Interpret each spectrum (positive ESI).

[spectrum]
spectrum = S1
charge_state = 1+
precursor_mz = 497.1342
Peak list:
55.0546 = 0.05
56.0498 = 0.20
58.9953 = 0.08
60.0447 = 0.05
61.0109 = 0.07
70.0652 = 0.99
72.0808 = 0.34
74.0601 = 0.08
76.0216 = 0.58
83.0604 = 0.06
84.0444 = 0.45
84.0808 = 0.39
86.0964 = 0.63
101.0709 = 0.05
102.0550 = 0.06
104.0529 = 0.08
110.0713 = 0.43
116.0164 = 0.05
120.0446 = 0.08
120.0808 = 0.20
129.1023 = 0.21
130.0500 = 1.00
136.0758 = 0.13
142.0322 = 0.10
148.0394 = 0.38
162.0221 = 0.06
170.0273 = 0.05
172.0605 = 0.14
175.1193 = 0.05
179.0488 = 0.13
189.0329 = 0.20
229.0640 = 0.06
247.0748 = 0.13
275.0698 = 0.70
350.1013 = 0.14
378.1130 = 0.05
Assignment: Ion C20H25N4O9S+, likely [M+H]+ of C20H24N4O9S; structure open. Estimated probability 0.82. Observed at 2.3 min.
Candidates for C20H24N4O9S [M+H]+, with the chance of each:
CC(=O)NC(CCC(=O)NC(CSC(=O)c1ccccc1NC=O)C(=O)NCC(=O)O)C(=O)O (in silico) 0.17
something else 0.83
Assigned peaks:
378.1130: C17H20N3O5S+ loss of C3H5NO4
350.1013: C12H20N3O7S+ loss of C8H5NO2
175.1193: C6H15N4O2+
172.0605: C7H10NO4+
170.0273: C7H8NO2S+
162.0221: C5H8NO3S+
148.0394: C8H6NO2+
142.0322: C6H8NOS+
136.0758: C8H10NO+
130.0500: C5H8NO3+
129.1023: C6H13N2O+
120.0808: C8H10N+
120.0446: C7H6NO+
116.0164: C4H6NOS+
110.0713: C5H8N3+
104.0529: C4H10NS+
102.0550: C4H8NO2+
101.0709: C4H9N2O+
86.0964: C5H12N+
84.0808: C5H10N+
84.0444: C4H6NO+
83.0604: C4H7N2+
76.0216: C2H6NS+
74.0601: C3H8NO+
72.0808: C4H10N+
70.0652: C4H8N+
61.0109: C2H5S+
60.0447: C2H6NO+
58.9953: C2H3S+
56.0498: C3H6N+
55.0546: C4H7+

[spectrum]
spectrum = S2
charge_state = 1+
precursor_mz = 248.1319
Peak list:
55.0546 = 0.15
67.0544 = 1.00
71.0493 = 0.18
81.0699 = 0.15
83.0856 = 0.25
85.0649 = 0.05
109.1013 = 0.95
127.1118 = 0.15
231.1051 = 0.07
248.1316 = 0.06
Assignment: Tentative composition C11H22NO3S+. Likely class: Carboxylic acids and derivatives. Estimated probability 0.85. Observed at 2.3 min.
Assigned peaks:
248.1316: C11H22NO3S+ (precursor)
231.1051: C11H19O3S+ loss of NH3
127.1118: C8H15O+ loss of C3H7NO2S
109.1013: C8H13+ loss of C3H9NO3S
85.0649: C5H9O+ loss of C6H13NO2S
83.0856: C6H11+ loss of C5H11NO3S
81.0699: C6H9+ loss of C5H13NO3S
71.0493: C4H7O+ loss of C7H15NO2S
67.0544: C5H7+ loss of C6H15NO3S
55.0546: C4H7+ loss of C7H15NO3S

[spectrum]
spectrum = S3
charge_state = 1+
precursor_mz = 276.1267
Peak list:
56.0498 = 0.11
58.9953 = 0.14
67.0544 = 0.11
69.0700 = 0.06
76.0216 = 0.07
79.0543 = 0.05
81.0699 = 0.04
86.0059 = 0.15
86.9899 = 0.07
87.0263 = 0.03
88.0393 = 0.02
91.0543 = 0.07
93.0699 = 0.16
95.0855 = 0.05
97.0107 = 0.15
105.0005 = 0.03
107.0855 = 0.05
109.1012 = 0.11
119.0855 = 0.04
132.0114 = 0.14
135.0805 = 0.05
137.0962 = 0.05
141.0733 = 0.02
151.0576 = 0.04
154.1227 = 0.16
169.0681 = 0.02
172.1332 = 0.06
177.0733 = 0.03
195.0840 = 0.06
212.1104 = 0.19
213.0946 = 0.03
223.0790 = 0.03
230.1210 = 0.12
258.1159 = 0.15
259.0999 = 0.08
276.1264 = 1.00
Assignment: Tentatively 2-(7-carboxyheptyl)-1,3-thiazolidine-4-carboxylic acid, O=C(O)CCCCCCCC1NC(C(=O)O)CS1 (C12H21NO4S, [M+H]+). Likely class: Carboxylic acids and derivatives. Estimated probability 0.68. Observed at 2.3 min.
Candidates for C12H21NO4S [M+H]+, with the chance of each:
2-(7-carboxyheptyl)-1,3-thiazolidine-4-carboxylic acid, O=C(O)CCCCCCCC1NC(C(=O)O)CS1 0.68
something else 0.32
Assigned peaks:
276.1264: C12H22NO4S+ (precursor)
259.0999: C12H19O4S+ loss of NH3
258.1159: C12H20NO3S+ loss of H2O
230.1210: C11H20NO2S+ loss of CH2O2
223.0790: C12H15O2S+ loss of 2 H2O + NH3
213.0946: C11H17O2S+ loss of CH5NO2
212.1104: C11H18NOS+ loss of CH2O2 + H2O
195.0840: C11H15OS+ loss of CH7NO3
177.0733: C11H13S+ loss of CH9NO4
172.1332: C9H18NO2+ loss of C3H4O2S
169.0681: C9H13OS+ loss of C3H9NO3
154.1227: C9H16NO+ loss of C3H6O3S
151.0576: C9H11S+ loss of C3H11NO4
141.0733: C8H13S+ loss of C4H9NO4
137.0962: C9H13O+ loss of C3H9NO3S
135.0805: C9H11O+ loss of C3H11NO3S
132.0114: C4H6NO2S+ loss of C8H16O2
119.0855: C9H11+ loss of C3H11NO4S
109.1012: C8H13+ loss of C4H9NO4S
107.0855: C8H11+ loss of C4H11NO4S
105.0005: C3H5O2S+ loss of C9H17NO2
97.0107: C5H5S+ loss of C7H17NO4
95.0855: C7H11+ loss of C5H11NO4S
93.0699: C7H9+ loss of C5H13NO4S
91.0543: C7H7+ loss of C5H15NO4S
88.0393: C3H6NO2+ loss of C9H16O2S
87.0263: C4H7S+ loss of C8H15NO4
86.9899: C3H3OS+ loss of C9H19NO3
86.0059: C3H4NS+ loss of C9H18O4
81.0699: C6H9+ loss of C6H13NO4S
79.0543: C6H7+ loss of C6H15NO4S
76.0216: C2H6NS+
69.0700: C5H9+
67.0544: C5H7+
58.9953: C2H3S+
56.0498: C3H6N+

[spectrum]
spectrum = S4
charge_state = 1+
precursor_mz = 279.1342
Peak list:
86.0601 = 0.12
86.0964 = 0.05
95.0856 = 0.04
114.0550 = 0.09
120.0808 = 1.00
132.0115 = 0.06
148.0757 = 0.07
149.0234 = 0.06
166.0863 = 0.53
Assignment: [M+H]+ of C14H18N2O4; probably 2-(2-acetamidopropanoylamino)-3-phenylpropanoic acid, CC(=O)NC(C)C(=O)NC(Cc1ccccc1)C(=O)O or a near isomer. Likely class: Carboxylic acids and derivatives. Estimated probability 0.73. Observed at 2.3 min.
Candidates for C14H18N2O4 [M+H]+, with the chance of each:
2-(2-acetamidopropanoylamino)-3-phenylpropanoic acid, CC(=O)NC(C)C(=O)NC(Cc1ccccc1)C(=O)O 0.73
something else 0.27
Assigned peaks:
166.0863: C9H12NO2+ loss of C5H7NO2
149.0234: C8H5O3+ loss of C6H14N2O
148.0757: C9H10NO+ loss of C5H9NO3
120.0808: C8H10N+ loss of C6H9NO4
114.0550: C5H8NO2+ loss of C9H11NO2
95.0856: C7H11+ loss of C7H8N2O4
86.0964: C5H12N+ loss of C9H7NO4
86.0601: C4H8NO+ loss of C10H11NO3

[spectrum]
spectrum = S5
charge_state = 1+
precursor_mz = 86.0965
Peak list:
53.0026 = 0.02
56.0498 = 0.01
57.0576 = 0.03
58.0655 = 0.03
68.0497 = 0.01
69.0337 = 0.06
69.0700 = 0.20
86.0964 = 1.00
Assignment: Ion C5H12N+, likely [M+H]+ of C5H11N; structure open. Estimated probability 0.80. Observed at 2.3 min.
Candidates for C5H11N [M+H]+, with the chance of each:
pentan-2-imine, CCCC(C)=N 0.05
Piperidine, C1CCNCC1 0.05
something else 0.90
Assigned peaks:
86.0964: C5H12N+ (precursor)
69.0700: C5H9+ loss of NH3
58.0655: C3H8N+ loss of C2H4
56.0498: C3H6N+ loss of C2H6

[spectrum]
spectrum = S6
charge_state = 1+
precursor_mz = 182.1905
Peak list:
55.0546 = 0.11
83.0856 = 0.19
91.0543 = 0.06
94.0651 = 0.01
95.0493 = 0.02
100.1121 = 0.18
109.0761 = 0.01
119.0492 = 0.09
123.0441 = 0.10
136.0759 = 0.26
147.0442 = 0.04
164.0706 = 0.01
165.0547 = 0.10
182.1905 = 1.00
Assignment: The ion is C12H24N+. Observed at 2.4 min.

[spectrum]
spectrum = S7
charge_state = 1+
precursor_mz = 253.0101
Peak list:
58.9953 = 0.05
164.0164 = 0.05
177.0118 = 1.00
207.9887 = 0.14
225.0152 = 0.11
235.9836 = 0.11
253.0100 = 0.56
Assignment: Tentatively Oc1ccc2nc(C3=NC(O)CS3)sc2c1 (C10H8N2O2S2, [M+H]+). Likely class: Benzothiazoles. Estimated probability 0.63. Observed at 2.4 min.
Candidates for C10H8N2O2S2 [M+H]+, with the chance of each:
Oc1ccc2nc(C3=NC(O)CS3)sc2c1 0.63
Oc1cccc2sc(C3=NC(O)CS3)nc12 (in silico) 0.03
something else 0.34
Assigned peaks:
253.0100: C10H9N2O2S2+ (precursor)
235.9836: C10H6NO2S2+ loss of NH3
225.0152: C9H9N2OS2+ loss of CO
207.9887: C9H6NOS2+ loss of CH3NO
177.0118: C8H5N2OS+ loss of C2H4OS
164.0164: C8H6NOS+ loss of C2H3NOS
58.9953: C2H3S+ loss of C8H6N2O2S

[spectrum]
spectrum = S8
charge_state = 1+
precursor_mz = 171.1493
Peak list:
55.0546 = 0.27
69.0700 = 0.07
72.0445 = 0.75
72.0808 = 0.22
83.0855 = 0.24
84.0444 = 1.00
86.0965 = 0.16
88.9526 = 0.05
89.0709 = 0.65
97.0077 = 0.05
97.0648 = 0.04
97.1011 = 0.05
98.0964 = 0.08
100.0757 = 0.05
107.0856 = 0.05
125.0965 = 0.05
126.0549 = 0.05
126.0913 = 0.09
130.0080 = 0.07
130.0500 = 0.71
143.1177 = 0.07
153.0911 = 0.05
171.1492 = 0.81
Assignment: Ion C9H19N2O+, likely [M+H]+ of C9H18N2O; structure open. Estimated probability 0.77. Observed at 2.4 min.
Candidates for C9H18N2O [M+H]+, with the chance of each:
3-Cyclohexyl-1,1-dimethylurea, CN(C)C(=O)NC1CCCCC1 0.20
something else 0.80
Assigned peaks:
171.1492: C9H19N2O+ (precursor)
143.1177: C7H15N2O+ loss of C2H4
126.0913: C7H12NO+ loss of C2H7N
125.0965: C8H13O+ loss of CH6N2
107.0856: C8H11+ loss of CH8N2O
100.0757: C5H10NO+ loss of C4H9N
98.0964: C6H12N+ loss of C3H7NO
97.1011: C7H13+ loss of C2H6N2O
97.0648: C6H9O+ loss of C3H10N2
89.0709: C3H9N2O+ loss of C6H10
86.0965: C5H12N+ loss of C4H7NO
84.0444: C4H6NO+ loss of C5H13N
83.0855: C6H11+ loss of C3H8N2O
72.0808: C4H10N+ loss of C5H9NO
72.0445: C3H6NO+ loss of C6H13N
69.0700: C5H9+ loss of C4H10N2O
55.0546: C4H7+ loss of C5H12N2O

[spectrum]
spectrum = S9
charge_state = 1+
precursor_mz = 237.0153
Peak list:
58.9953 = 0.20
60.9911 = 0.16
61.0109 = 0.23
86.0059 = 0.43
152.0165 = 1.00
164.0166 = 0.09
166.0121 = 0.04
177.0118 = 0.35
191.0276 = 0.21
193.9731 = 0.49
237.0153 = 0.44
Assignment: Tentatively 2-(4,5-dihydro-1,3-thiazol-2-yl)-1,3-benzothiazol-6-ol, Oc1ccc2nc(C3=NCCS3)sc2c1 (C10H8N2OS2, [M+H]+). Likely class: Benzothiazoles. Estimated probability 0.54. Observed at 2.4 min.
Candidates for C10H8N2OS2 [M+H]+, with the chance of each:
2-(4,5-dihydro-1,3-thiazol-2-yl)-1,3-benzothiazol-6-ol, Oc1ccc2nc(C3=NCCS3)sc2c1 0.54
2-(4,5-dihydro-1,3-thiazol-2-yl)-1,3-benzothiazol-4-ol, Oc1cccc2sc(C3=NCCS3)nc12 0.07
something else 0.39
Assigned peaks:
237.0153: C10H9N2OS2+ (precursor)
191.0276: C9H7N2OS+ loss of CH2S
177.0118: C8H5N2OS+ loss of C2H4S
164.0166: C8H6NOS+ loss of C2H3NS
152.0165: C7H6NOS+ loss of C3H3NS
86.0059: C3H4NS+ loss of C7H5NOS
61.0109: C2H5S+ loss of C8H4N2OS
58.9953: C2H3S+ loss of C8H6N2OS

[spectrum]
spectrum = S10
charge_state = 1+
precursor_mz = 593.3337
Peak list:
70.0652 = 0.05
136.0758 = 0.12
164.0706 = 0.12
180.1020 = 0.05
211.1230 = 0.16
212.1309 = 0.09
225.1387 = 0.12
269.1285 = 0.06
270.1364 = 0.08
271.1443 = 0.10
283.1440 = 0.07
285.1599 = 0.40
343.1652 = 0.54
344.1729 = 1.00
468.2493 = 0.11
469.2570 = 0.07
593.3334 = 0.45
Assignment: Ion C33H45N4O6+, likely [M+H]+ of C33H44N4O6; structure open. Likely class: Tetrapyrroles and derivatives. Estimated probability 0.74. Observed at 2.4 min.
Candidates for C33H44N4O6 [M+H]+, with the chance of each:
CCC1=C(C)C(CC2=NC(=Cc3[nH]c(CC4NC(=O)C(C)C4CC)c(C)c3CCC(=O)O)C(CCC(=O)O)=C2C)NC1=O (in silico) 0.17
something else 0.83
Assigned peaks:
593.3334: C33H45N4O6+ (precursor)
468.2493: C26H34N3O5+ loss of C7H11NO
344.1729: C19H24N2O4+•
343.1652: C19H23N2O4+
285.1599: C17H21N2O2+
283.1440: C17H19N2O2+
271.1443: C16H19N2O2+
269.1285: C16H17N2O2+
225.1387: C15H17N2+
211.1230: C14H15N2+
180.1020: C10H14NO2+
164.0706: C9H10NO2+
136.0758: C8H10NO+
70.0652: C4H8N+

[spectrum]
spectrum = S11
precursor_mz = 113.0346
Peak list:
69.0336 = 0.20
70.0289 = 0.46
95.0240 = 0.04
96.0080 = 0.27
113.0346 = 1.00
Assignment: [M+H]+ of C4H4N2O2; a weak lead is Uracil, O=c1cc[nH]c(=O)[nH]1 or something close to it. Likely class: Diazines. Estimated probability 0.58. Observed at 2.4 min.
Candidates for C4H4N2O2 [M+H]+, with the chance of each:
Uracil, O=c1cc[nH]c(=O)[nH]1 0.40
something else 0.60
Assigned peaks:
113.0346: C4H5N2O2+ (precursor)
96.0080: C4H2NO2+ loss of NH3
95.0240: C4H3N2O+ loss of H2O
70.0289: C3H4NO+ loss of HNCO

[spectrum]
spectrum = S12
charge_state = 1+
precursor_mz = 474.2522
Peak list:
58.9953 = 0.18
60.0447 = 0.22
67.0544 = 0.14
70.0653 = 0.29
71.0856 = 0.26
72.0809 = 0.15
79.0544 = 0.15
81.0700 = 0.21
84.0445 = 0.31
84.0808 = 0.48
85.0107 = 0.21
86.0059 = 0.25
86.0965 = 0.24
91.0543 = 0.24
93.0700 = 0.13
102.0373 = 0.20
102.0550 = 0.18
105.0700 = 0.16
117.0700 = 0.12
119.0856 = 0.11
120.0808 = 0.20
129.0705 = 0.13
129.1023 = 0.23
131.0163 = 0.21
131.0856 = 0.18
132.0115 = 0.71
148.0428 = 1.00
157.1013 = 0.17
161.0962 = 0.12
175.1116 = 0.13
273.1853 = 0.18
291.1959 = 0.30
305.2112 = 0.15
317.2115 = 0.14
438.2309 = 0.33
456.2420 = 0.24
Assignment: Ion C23H40NO7S+, likely [M+H]+ of C23H39NO7S; structure open. Estimated probability 0.76. Observed at 2.4 min.
Assigned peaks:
456.2420: C23H38NO6S+ loss of H2O
438.2309: C23H36NO5S+ loss of 2 H2O
317.2115: C20H29O3+ loss of C3H11NO4S
305.2112: C19H29O3+ loss of C4H11NO4S
291.1959: C18H27O3+ loss of C5H13NO4S
273.1853: C18H25O2+
175.1116: C12H15O+
161.0962: C11H13O+
157.1013: C12H13+
148.0428: C5H10NO2S+
132.0115: C4H6NO2S+
131.0856: C10H11+
131.0163: C5H7O2S+
129.0705: C10H9+
120.0808: C8H10N+
119.0856: C9H11+
117.0700: C9H9+
105.0700: C8H9+
102.0550: C4H8NO2+
102.0373: C4H8NS+
93.0700: C7H9+
91.0543: C7H7+
86.0965: C5H12N+
86.0059: C3H4NS+
85.0107: C4H5S+
84.0808: C5H10N+
84.0445: C4H6NO+
81.0700: C6H9+
79.0544: C6H7+
72.0809: C4H10N+
71.0856: C5H11+
70.0653: C4H8N+
67.0544: C5H7+
60.0447: C2H6NO+
58.9953: C2H3S+

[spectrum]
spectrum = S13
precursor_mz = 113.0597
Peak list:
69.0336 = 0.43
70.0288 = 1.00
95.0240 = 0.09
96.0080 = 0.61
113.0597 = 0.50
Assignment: The ion is C6H9O2+. Observed at 2.5 min.

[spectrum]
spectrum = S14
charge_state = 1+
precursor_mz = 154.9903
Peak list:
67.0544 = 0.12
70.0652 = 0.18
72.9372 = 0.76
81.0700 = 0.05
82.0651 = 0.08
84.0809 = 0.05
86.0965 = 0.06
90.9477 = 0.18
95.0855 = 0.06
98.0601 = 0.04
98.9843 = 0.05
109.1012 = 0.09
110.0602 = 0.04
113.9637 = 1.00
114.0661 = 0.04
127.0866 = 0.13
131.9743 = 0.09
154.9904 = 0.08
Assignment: Likely iron adduct ion: FeC4H7N2O+. Estimated probability 0.94. Observed at 2.5 min.

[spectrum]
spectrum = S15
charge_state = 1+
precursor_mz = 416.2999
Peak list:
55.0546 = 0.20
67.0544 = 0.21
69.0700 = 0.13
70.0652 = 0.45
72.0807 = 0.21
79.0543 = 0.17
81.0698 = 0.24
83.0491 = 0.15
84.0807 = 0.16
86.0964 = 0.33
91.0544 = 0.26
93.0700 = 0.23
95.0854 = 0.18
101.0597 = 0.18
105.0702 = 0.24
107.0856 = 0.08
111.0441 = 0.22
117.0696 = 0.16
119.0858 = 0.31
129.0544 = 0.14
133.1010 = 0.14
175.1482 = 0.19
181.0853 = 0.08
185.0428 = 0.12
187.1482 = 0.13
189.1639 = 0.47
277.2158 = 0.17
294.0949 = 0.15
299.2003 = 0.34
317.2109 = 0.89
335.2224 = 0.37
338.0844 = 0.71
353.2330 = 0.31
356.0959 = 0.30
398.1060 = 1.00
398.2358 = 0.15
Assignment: By mass alone: 133.1010 C10H13+, 129.0544 C6H9O3+, 119.0858 C9H11+, 117.0696 C9H9+, 111.0441 C6H7O2+, 107.0856 C8H11+, 105.0702 C8H9+, 101.0597 C5H9O2+, 95.0854 C7H11+, 93.0700 C7H9+, 91.0544 C7H7+, 86.0964 C5H12N+, 84.0807 C5H10N+, 83.0491 C5H7O+, 81.0698 C6H9+, 79.0543 C6H7+, 72.0807 C4H10N+, 70.0652 C4H8N+, 69.0700 C5H9+, 67.0544 C5H7+, 55.0546 C4H7+. Often a marker: 91.0544 (benzyl or tropylium), 86.0964 (leucine or isoleucine immonium), 84.0807 (lysine or pipecolate immonium); isomers are possible. Observed at 2.5 min.

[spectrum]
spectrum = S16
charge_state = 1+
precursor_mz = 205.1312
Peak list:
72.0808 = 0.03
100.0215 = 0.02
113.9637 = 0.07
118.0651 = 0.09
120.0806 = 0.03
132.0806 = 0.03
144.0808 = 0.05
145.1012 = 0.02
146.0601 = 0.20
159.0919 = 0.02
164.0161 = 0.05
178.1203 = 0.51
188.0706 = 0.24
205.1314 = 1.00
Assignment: Tentative composition C10H18N2NaO+. Estimated probability 0.77. Observed at 2.5 min.
Assigned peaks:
205.1314: C10H18N2NaO+ (precursor)
178.1203: C9H17NNaO+ loss of HCN
132.0806: C9H10N+ loss of CH8NNaO
120.0806: C8H10N+ loss of C2H8NNaO
118.0651: C8H8N+ loss of C2H10NNaO
72.0808: C4H10N+ loss of C6H8NNaO

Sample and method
Source: Mus musculus
MS platform: Q Exactive
Preparation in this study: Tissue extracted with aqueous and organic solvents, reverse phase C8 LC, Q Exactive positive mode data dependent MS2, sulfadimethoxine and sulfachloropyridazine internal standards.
Health: healthy
Distance from anus: 25 cm
Setting: jejunum
Method: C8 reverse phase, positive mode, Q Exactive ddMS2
Treatment: uninfected control
Material: small intestine tissue
Time: 89 days post infection
Project: Mice GIMap Small-Intestine Positive
